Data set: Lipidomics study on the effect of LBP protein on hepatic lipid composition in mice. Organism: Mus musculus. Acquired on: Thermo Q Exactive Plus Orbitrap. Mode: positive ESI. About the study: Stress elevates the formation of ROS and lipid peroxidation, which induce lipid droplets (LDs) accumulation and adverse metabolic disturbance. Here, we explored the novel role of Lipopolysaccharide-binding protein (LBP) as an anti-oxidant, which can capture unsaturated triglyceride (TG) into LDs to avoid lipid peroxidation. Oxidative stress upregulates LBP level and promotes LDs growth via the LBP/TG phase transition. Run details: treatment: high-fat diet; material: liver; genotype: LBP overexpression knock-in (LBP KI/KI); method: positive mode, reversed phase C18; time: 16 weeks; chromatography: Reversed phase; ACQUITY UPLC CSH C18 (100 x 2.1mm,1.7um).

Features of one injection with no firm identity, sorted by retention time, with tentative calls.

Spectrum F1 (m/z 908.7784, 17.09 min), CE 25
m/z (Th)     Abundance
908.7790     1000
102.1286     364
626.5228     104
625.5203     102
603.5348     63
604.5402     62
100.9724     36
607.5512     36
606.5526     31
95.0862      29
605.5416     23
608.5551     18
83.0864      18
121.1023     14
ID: Composition C57H104NaO6+; not identified further. What was isolated is the M+1 isotope of that ion. The spectrum may be mixed.

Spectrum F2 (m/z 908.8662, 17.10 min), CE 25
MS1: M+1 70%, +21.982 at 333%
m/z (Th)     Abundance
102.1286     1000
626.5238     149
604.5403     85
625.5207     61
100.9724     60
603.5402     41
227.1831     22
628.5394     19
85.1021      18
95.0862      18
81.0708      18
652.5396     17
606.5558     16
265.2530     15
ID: Tentative composition C57H114NO6+.

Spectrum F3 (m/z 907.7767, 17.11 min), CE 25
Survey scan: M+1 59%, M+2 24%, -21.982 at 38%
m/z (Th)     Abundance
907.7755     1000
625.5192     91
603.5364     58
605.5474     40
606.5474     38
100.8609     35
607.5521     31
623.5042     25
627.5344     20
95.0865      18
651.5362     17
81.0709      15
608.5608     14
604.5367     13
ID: Composition C57H104NaO6+; not identified further.

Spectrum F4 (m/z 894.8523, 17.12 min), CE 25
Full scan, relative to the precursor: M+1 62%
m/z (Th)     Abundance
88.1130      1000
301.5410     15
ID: Tentative composition C56H112NO6+. A better scan would help confirm this.

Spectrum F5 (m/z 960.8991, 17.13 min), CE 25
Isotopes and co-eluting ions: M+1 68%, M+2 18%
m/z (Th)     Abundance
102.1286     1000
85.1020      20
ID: Tentative composition C61H118NO6+.

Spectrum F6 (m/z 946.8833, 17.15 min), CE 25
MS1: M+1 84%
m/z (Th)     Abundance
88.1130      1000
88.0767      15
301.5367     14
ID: Tentative composition C60H116NO6+. A better scan would help confirm this.

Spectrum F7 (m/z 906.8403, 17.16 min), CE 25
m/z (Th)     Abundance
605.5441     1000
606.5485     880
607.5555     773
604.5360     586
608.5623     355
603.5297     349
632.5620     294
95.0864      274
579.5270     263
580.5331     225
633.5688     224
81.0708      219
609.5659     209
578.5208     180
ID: Tentative composition C57H110NO6+. What was isolated is the M+2 isotope of that ion.

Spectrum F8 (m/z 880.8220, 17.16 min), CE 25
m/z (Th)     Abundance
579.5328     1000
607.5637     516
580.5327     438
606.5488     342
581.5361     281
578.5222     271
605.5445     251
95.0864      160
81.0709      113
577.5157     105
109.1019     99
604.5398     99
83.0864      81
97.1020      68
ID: Low-mass fragments fit 109.1019 C8H13+, 97.1020 C7H13+, 95.0864 C7H11+, 83.0864 C6H11+, 81.0709 C6H9+. Formula: undetermined. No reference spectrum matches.
